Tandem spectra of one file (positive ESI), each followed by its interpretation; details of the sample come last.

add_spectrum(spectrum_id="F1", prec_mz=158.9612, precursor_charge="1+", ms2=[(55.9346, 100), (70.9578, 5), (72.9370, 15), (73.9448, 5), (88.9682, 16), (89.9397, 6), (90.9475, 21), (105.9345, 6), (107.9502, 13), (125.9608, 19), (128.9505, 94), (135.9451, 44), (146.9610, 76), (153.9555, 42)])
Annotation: Reads as inorganic or metal-containing ion. Confidence 0.80. Retention time: 0.9 min.

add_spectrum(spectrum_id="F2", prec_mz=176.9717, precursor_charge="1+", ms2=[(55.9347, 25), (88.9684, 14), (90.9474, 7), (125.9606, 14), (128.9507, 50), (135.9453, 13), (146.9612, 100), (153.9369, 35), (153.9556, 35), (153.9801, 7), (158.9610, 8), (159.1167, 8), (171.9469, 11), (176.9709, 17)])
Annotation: Reads as inorganic or metal-containing ion. Confidence 0.80. Retention time: 0.9 min.

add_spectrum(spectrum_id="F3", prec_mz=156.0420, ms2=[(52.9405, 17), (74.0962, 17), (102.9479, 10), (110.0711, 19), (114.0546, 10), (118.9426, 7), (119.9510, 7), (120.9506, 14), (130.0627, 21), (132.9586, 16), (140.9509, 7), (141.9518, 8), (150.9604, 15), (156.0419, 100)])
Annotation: Unknown. Retention time: 0.9 min.

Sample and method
Source given for the study: environmental samples
Run details: material: algae extract 15% in marine DOM; method: laboratory 16; extract: PPL solid-phase extraction
Title: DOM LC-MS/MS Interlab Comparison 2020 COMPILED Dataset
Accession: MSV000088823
